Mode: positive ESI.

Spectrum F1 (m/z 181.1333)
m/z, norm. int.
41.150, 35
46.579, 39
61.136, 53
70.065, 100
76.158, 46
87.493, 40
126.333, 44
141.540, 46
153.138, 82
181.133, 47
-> The ion is C10H17N2O+. Much of the strong signal is not assigned to this ion. Eluted at 1079 s. CE 50.

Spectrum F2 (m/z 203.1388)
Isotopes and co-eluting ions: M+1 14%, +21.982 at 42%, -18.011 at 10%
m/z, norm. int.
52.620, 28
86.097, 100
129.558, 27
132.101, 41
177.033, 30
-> Ion C9H19N2O3+, likely [M+H]+ of C9H18N2O3; structure open. Estimated probability 0.74. Eluted at 1081 s. CE 50.
Peak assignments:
- 86.097 = C5H12N+
- 132.101 = C6H14NO2+ loss of C3H5NO
Structure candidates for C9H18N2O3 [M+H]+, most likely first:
- Ala-Ile, CCC(C)C(NC(=O)C(C)N)C(=O)O: 0.15
- Ala-Leu, CC(C)CC(NC(=O)C(C)N)C(=O)O: 0.09
- H-Beta-Ala-Leu-OH, CC(C)CC(NC(=O)CCN)C(=O)O: 0.07
- something else: 0.69

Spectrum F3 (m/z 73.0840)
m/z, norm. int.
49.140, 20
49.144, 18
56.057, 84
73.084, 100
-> The ion is C4H10N+. The selected precursor is its M+1 isotope peak. Eluted at 1079 s. CE 50.

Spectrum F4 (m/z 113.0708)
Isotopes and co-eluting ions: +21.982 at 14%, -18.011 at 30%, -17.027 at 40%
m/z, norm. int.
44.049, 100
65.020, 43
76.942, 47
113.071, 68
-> Tentative composition C5H9N2O+. Estimated probability 0.90. Eluted at 1080 s. CE 50.
Peak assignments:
- 44.049 = C2H6N+ loss of C3H3NO
- 113.071 = C5H9N2O+ precursor

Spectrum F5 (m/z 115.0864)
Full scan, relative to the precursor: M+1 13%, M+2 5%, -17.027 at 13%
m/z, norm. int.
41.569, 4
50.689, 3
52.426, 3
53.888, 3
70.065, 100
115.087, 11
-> The ion is C5H11N2O+. Class: Carboxylic acids and derivatives. This scan alone may not settle the call. Estimated probability 0.98. Eluted at 1080 s. CE 50.
Peak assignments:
- 70.065 = C4H8N+ loss of CH3NO
- 115.087 = C5H11N2O+ precursor
Structure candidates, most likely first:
- Ornithine, NCCCC(N)C(=O)O as [M+H-H2O]+: 0.30
- prolinamide, NC(=O)C1CCCN1 as [M+H]+: 0.06
- 3-aminopiperidin-2-one, NC1CCCNC1=O as [M+H]+: 0.04
- something else: 0.60

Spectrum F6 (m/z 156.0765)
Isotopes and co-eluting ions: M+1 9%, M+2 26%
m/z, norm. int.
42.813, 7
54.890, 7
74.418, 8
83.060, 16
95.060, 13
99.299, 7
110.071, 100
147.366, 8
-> C6H9N3O2, seen as [M+H]+; assigned to histidine, NC(Cc1c[nH]cn1)C(=O)O. Class: Carboxylic acids and derivatives. Estimated probability 0.95. Eluted at 1080 s. CE 50.
Peak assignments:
- 83.060 = C4H7N2+ (*Cc1c[nH]cn1)
- 95.060 = C5H7N2+ loss of CH3NO2
- 110.071 = C5H8N3+ histidine immonium
Structure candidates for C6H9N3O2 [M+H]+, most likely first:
- histidine, NC(Cc1c[nH]cn1)C(=O)O: 0.95
- something else: 0.05

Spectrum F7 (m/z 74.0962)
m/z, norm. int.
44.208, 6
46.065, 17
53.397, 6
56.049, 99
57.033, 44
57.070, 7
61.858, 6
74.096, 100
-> Ion C4H12N+, likely [M+H]+ of C4H11N; structure open. The spectrum may be mixed. Eluted at 1081 s. CE 50.

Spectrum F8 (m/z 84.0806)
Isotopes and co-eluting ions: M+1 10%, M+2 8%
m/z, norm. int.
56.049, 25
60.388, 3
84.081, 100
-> Ion C5H10N+, likely [M+H]+ of C5H9N; structure open. This scan alone may not settle the call. Estimated probability 0.82. Eluted at 1081 s. CE 50.
Peak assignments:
- 56.049 = C3H6N+ loss of C2H4
- 84.081 = C5H10N+ precursor
Structure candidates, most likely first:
- Pentanenitrile, CCCCC#N as [M+H]+: 0.17
- Prolinol, OCC1CCCN1 as [M+H-H2O]+: 0.03
- something else: 0.80

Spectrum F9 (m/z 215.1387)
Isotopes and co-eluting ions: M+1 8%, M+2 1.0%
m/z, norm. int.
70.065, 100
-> Likely H-Pro-Val-OH, CC(C)C(NC(=O)C1CCCN1)C(=O)O or a close isomer (C10H18N2O3, [M+H]+). Class: Carboxylic acids and derivatives. Estimated probability 0.78. Eluted at 1081 s. CE 50.
Peak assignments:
- 70.065 = C4H8N+
Structure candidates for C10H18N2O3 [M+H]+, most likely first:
- H-Pro-Val-OH, CC(C)C(NC(=O)C1CCCN1)C(=O)O: 0.78
- something else: 0.22

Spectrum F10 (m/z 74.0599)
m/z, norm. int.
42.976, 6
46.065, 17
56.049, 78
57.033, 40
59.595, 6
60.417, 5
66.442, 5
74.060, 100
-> Ion C3H8NO+, likely [M+H]+ of C3H7NO; structure open. Estimated probability 0.89. Eluted at 1082 s. CE 50.
Peak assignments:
- 46.065 = C2H8N+ loss of CO
- 56.049 = C3H6N+ loss of H2O
- 57.033 = C3H5O+ loss of NH3
- 74.060 = C3H8NO+ precursor
Structure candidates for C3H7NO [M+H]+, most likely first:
- Aminoacetone, CC(=O)CN: 0.39
- Propanamide, CCC(N)=O: 0.09
- 2-aminoprop-2-en-1-ol, C=C(N)CO: 0.03
- something else: 0.49

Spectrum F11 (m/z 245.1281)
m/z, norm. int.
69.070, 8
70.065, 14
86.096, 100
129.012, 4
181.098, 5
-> [M+H]+ of C14H16N2O2; a weak lead is cyclo(L-Phe-D-Pro), O=C1NC(Cc2ccccc2)C(=O)N2CCCC12 or something close to it. Estimated probability 0.64. The spectrum may be mixed. Eluted at 1081 s. CE 50.
Peak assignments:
- 69.070 = C5H9+
- 70.065 = C4H8N+
- 86.096 = C5H12N+
- 181.098 = C9H13N2O2+ loss of C5H4
Structure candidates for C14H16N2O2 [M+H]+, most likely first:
- cyclo(L-Phe-D-Pro), O=C1NC(Cc2ccccc2)C(=O)N2CCCC12: 0.33
- something else: 0.67

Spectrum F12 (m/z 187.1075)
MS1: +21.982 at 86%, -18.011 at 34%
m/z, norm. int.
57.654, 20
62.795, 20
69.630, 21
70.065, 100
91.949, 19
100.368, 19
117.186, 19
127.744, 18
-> Tentative composition C8H15N2O3+. Much of the strong signal is not assigned to this ion. Eluted at 1080 s. CE 50.

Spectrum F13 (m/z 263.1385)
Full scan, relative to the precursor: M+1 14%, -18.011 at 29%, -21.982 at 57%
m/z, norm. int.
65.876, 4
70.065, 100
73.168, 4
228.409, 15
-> The ion is C14H19N2O3+. This scan alone may not settle the call. Estimated probability 0.95. Eluted at 1080 s. CE 50.
Peak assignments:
- 70.065 = C4H8N+
Structure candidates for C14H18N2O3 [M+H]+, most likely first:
- Prolylyphenylalanine, O=C(O)C(Cc1ccccc1)NC(=O)C1CCCN1: 0.24
- something else: 0.76

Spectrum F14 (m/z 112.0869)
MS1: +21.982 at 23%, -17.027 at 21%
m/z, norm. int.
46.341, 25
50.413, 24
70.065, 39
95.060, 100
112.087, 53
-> Ion C5H10N3+, likely [M+H]+ of C5H9N3; structure open. Estimated probability 0.98. Eluted at 1079 s. CE 50.
Peak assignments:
- 70.065 = C4H8N+ loss of CH2N2
- 95.060 = C5H7N2+ loss of NH3
- 112.087 = C5H10N3+ precursor
Structure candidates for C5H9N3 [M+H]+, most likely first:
- 2,5-dihydropyrrole-1-carboximidamide, N=C(N)N1CC=CC1: 0.21
- 5-imino-3,4-dihydro-2H-pyridin-6-amine, N=C1CCCN=C1N: 0.07
- 6-methyl-4,5-dihydropyrimidin-2-amine, CC1=NC(N)=NCC1: 0.07
- Histamine, NCCc1c[nH]cn1: 0.03
- something else: 0.62

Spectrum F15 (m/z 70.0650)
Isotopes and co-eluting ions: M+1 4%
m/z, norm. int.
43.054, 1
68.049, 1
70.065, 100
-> The ion is C4H8N+. Estimated probability 0.99. Eluted at 1081 s. CE 50.
Peak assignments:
- 43.054 = C3H7+ loss of HCN
- 70.065 = C4H8N+ precursor

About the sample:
Sample origin: Escherichia coli
Acquired on: Thermo Orbitrap Exploris 240
Sample: time: 4 h; material: culture supernatant; treatment: untreated growth control; strain: clinical isolate
Data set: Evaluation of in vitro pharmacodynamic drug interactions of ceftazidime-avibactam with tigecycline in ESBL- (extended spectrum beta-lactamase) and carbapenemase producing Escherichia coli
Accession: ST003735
